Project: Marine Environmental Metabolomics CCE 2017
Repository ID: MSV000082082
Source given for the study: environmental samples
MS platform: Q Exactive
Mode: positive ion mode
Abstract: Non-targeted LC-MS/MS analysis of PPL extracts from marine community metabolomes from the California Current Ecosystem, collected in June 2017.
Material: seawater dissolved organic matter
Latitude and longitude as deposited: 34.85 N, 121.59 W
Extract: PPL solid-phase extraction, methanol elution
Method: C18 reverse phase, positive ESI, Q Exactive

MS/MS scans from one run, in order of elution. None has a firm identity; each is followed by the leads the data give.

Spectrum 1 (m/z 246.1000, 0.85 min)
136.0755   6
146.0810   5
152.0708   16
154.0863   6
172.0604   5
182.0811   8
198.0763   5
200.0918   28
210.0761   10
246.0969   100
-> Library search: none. Formula: undetermined. Fragments with one fitting formula: 154.0863 C8H12NO2+, 152.0708 C8H10NO2+, 136.0755 C8H10NO+.

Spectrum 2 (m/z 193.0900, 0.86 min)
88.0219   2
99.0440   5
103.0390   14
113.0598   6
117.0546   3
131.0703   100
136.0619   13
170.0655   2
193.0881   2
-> Likely formula C8H17O3S ([M]+, ion C8H17O3S+).
Ranked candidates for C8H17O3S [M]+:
  COC(=O)CC(O)CC[S+](C)C (in silico): 14%
  other: 86%
Peaks:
  99.0440 = C5H7O2+ (loss of C3H10OS)
  103.0390 = C4H7O3+ (loss of C4H10S)
  113.0598 = C6H9O2+ (loss of C2H8OS)
  131.0703 = C6H11O3+ (loss of C2H6S)
  193.0881 = C8H17O3S+ precursor

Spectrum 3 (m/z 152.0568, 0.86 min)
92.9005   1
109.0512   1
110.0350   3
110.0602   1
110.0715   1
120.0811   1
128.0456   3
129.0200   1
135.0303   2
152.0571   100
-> The ion is C5H6N5O+.

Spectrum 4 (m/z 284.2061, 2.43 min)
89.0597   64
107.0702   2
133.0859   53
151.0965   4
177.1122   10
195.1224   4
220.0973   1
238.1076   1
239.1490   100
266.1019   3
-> Tentatively 3,6,9,12,15-Pentaoxaheptadecan-1-ol, CCOCCOCCOCCOCCOCCO (C12H26O6, [M+NH4]+). Likely class: Organooxygen compounds.
Ranked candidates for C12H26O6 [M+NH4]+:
  3,6,9,12,15-Pentaoxaheptadecan-1-ol, CCOCCOCCOCCOCCOCCO: 55%
  other: 45%
Peaks:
  89.0597 = C4H9O2+
  133.0859 = C6H13O3+
  151.0965 = C6H15O4+
  239.1490 = C10H23O6+ (loss of C2H7N)

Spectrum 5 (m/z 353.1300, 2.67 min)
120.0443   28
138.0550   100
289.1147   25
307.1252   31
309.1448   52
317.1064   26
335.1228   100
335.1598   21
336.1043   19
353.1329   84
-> Reads as calcium adduct ion (CaC11H27N3O5S+).

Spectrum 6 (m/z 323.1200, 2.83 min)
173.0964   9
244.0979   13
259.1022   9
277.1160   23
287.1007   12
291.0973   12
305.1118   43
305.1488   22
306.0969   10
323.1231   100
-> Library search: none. Formula: undetermined. Mass differences fit CH2O2 to 277.1160.

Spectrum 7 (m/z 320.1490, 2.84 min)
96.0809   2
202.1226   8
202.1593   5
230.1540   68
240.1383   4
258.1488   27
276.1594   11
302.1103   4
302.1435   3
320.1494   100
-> Likely formula C17H21NO5 ([M+H]+, ion C17H22NO5+).
Peaks:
  202.1226 = C13H16NO+
  202.1593 = C14H20N+
  230.1540 = C15H20NO+ (loss of C2H2O4)
  240.1383 = C16H18NO+ (loss of CH4O4)
  258.1488 = C16H20NO2+ (loss of CH2O3)
  276.1594 = C16H22NO3+ (loss of CO2)
  320.1494 = C17H22NO5+ precursor

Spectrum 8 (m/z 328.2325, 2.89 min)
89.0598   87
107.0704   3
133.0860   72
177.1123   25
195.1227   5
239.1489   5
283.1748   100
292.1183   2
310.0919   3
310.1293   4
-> Tentatively CCOCCOCCOCCOCCOCCOCCO (C14H30O7, [M+NH4]+). Likely class: Organooxygen compounds.
Ranked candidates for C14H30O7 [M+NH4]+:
  CCOCCOCCOCCOCCOCCOCCO: 63%
  other: 37%
Peaks:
  89.0598 = C4H9O2+
  133.0860 = C6H13O3+
  177.1123 = C8H17O4+
  195.1227 = C8H19O5+
  239.1489 = C10H23O6+ (loss of C4H11NO)
  283.1748 = C12H27O7+ (loss of C2H7N)
